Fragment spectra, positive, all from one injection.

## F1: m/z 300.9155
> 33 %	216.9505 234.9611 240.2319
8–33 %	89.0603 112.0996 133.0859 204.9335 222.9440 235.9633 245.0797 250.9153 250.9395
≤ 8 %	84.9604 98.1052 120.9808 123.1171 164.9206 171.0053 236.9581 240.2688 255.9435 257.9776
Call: Likely inorganic or metal-containing ion. Confidence 0.80. RT = 0.2 min

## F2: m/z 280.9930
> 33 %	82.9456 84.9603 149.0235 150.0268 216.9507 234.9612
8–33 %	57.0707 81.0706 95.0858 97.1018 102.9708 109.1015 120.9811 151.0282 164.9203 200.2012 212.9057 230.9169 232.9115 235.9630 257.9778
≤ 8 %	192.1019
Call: Small ions: 57.0707 C4H9+. RT = 0.5 min

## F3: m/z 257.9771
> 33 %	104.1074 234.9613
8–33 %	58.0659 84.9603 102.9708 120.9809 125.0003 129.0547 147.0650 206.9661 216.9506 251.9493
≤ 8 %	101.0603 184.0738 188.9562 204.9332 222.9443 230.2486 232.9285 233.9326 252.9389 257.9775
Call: Not annotated. RT = 0.6 min

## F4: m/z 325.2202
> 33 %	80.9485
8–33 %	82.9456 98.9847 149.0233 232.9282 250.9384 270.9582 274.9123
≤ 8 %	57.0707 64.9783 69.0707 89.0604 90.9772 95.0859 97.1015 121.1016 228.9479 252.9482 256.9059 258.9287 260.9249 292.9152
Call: Ion formula probably C18H30NO4+. What was isolated is the M+1 isotope of that ion. RT = 0.9 min

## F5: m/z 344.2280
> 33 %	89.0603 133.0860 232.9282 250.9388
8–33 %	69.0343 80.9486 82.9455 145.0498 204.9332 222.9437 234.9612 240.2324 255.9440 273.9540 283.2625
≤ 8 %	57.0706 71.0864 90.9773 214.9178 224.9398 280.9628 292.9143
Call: The ion is C14H34NO8+. Some main peaks are unassigned, so the spectrum may be mixed. RT = 0.9 min

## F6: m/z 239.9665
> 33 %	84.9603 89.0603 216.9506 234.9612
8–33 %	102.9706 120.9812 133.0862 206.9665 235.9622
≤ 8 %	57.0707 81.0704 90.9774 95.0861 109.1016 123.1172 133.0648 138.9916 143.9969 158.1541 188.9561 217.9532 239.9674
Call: Probably not a sample metabolite as such: calcium adduct ion, CaC3H6NO9+. Confidence 0.59. RT = 1.1 min

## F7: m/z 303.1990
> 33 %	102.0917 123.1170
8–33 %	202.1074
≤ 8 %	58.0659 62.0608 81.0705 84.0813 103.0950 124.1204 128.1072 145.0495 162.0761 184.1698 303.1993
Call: C15H28NO5+; most likely C15H27NO5 as [M+H]+. No structure assigned. What was isolated is the M+1 isotope of that ion. Confidence 0.77. RT = 1.1 min

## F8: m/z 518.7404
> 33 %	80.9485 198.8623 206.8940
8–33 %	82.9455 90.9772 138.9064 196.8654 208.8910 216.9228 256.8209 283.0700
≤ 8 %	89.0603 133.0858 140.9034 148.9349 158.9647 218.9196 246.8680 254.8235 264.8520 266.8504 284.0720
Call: Likely inorganic or metal-containing ion. Confidence 0.80. RT = 1.2 min

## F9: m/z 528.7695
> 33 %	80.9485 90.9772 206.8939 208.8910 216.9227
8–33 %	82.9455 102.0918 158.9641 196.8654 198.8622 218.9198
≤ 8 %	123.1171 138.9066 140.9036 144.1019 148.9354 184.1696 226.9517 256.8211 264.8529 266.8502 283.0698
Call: Likely inorganic or metal-containing ion. Confidence 0.80. RT = 1.2 min

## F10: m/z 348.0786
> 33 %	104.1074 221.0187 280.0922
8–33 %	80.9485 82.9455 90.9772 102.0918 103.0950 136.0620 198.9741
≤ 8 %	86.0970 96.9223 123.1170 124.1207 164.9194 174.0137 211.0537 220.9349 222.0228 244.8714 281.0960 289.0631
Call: Small ions: 104.1074 C5H14NO+, 102.0918 C5H12NO+, 86.0970 C5H12N+. Possible markers: 104.1074 (choline). RT = 1.2 min

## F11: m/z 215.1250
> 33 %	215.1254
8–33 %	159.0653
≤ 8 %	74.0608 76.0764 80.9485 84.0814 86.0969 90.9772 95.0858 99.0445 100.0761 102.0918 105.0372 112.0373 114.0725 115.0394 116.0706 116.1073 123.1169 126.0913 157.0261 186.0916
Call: Small ions: 76.0764 C3H10NO+. RT = 1.3 min

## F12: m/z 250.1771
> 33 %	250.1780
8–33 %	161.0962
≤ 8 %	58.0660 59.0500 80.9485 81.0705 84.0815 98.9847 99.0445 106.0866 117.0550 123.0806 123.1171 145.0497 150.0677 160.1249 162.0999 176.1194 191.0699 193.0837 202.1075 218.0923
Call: Ion formula probably C13H25NNaO2+. This ion alone may not settle the call. RT = 1.4 min

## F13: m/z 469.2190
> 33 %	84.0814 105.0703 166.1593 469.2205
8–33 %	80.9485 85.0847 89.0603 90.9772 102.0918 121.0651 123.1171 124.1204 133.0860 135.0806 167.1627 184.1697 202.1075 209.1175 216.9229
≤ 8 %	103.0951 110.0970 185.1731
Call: Small ions: 166.1593 C11H20N+, 121.0651 C8H9O+, 110.0970 C7H12N+, 105.0703 C8H9+, 102.0918 C5H12NO+, 89.0603 C4H9O2+, 84.0814 C5H10N+. Possible markers: 89.0603 (polyethylene glycol unit), 84.0814 (lysine or pipecolate immonium). RT = 1.4 min

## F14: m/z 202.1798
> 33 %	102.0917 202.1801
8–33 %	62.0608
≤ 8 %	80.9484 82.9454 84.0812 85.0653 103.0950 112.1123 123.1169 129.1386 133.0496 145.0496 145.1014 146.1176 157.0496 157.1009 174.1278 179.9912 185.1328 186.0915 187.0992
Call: Ion formula probably C11H24NO2+. This spectrum alone may not be enough to confirm it. Confidence 0.63. RT = 1.5 min.
Structure candidates for C11H23NO2 [M+H]+, most likely first: 4-Hydroxy-1-(2-hydroxyethyl)-2,2,6,6-tetramethylpiperidine, CC1(C)CC(O)CC(C)(C)N1CCO, p=42%; other, p=58%
Assigned peaks: 62.0608: C2H8NO+; 85.0653: C5H9O+; 102.0917: C5H12NO+; 146.1176: C7H16NO2+ (loss of C4H8); 202.1801: precursor

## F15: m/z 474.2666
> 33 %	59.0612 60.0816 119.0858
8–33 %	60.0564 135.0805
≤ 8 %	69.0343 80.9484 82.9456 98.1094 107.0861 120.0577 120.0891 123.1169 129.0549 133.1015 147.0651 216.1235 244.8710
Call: Small ions: 119.0858 C9H11+, 60.0816 C3H10N+, 59.0612 C2H7N2+. RT = 1.6 min

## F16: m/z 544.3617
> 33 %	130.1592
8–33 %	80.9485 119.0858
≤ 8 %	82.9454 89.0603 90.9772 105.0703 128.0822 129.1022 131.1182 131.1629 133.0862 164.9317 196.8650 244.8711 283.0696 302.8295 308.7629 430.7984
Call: Small ions: 130.1592 C8H20N+, 119.0858 C9H11+, 105.0703 C8H9+. RT = 1.6 min

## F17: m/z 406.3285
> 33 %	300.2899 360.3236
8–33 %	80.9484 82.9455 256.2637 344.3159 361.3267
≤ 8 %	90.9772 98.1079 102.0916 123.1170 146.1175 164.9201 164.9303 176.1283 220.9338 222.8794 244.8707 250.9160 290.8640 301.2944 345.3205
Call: Ion formula probably C23H45NNaO3+. This ion alone may not settle the call. Confidence 0.87. RT = 1.6 min.
Assigned peaks: 256.2637: C16H34NO+; 300.2899: C18H38NO2+; 344.3159: C20H42NO3+ (loss of C3H3Na); 360.3236: C22H43NNaO+ (loss of CH2O2)

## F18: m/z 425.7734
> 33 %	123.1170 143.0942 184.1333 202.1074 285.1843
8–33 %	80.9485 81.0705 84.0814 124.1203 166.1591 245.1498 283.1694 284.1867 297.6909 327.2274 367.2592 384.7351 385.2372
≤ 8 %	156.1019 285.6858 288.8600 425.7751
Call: Small ions: 166.1591 C11H20N+, 84.0814 C5H10N+, 81.0705 C6H9+. Possible markers: 84.0814 (lysine or pipecolate immonium). RT = 1.6 min

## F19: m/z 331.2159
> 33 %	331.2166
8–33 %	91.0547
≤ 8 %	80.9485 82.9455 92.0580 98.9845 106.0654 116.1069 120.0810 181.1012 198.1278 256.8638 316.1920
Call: Ranked ion formulas (unconfirmed): C23H27N2+ 0.15. Small ions: 120.0810 C8H10N+, 106.0654 C7H8N+, 91.0547 C7H7+. Possible markers: 91.0547 (benzyl or tropylium). RT = 1.6 min

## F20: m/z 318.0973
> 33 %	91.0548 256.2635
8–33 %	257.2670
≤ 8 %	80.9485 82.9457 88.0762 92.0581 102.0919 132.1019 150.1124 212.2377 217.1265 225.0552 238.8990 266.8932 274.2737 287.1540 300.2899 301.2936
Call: Small ions: 150.1124 C6H16NO3+, 102.0919 C5H12NO+, 91.0548 C7H7+, 88.0762 C4H10NO+. Possible markers: 91.0548 (benzyl or tropylium). RT = 1.7 min

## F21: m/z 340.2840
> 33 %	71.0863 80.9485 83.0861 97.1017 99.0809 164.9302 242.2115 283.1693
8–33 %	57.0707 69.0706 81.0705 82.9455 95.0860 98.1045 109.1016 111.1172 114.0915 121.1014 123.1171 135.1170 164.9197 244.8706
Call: Ion formula probably C20H38NO3+. Confidence 0.54. RT = 1.7 min.
Assigned peaks: 57.0707: C4H9+; 69.0706: C5H9+; 71.0863: C5H11+; 81.0705: C6H9+; 83.0861: C6H11+; 95.0860: C7H11+; 97.1017: C7H13+; 99.0809: C6H11O+; 109.1016: C8H13+; 111.1172: C8H15+; 114.0915: C6H12NO+; 121.1014: C9H13+; 135.1170: C10H15+; 242.2115: C14H28NO2+ (loss of C6H10O)

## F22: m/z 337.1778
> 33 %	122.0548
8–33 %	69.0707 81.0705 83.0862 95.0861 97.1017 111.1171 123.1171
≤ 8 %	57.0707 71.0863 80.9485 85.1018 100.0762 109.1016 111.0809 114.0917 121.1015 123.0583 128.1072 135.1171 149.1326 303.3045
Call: Small ions: 149.1326 C11H17+, 135.1171 C10H15+, 121.1015 C9H13+, 114.0917 C6H12NO+, 111.1171 C8H15+, 111.0809 C7H11O+, 109.1016 C8H13+, 100.0762 C5H10NO+, 97.1017 C7H13+, 95.0861 C7H11+, 85.1018 C6H13+, 83.0862 C6H11+, 81.0705 C6H9+, 71.0863 C5H11+, 69.0707 C5H9+, 57.0707 C4H9+. RT = 1.9 min

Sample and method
Organism: Mus musculus
Acquired on: Q Exactive Plus
Strain: Neuro-2a
Dose: 0
Material: cells
Treatment: untreated control
Title: Integrated non-targeted lipidomics and metabolomics analyses for fluctuations of neonicotinoids imidacloprid and acetamiprid on Neuro-2a cells
Keywords: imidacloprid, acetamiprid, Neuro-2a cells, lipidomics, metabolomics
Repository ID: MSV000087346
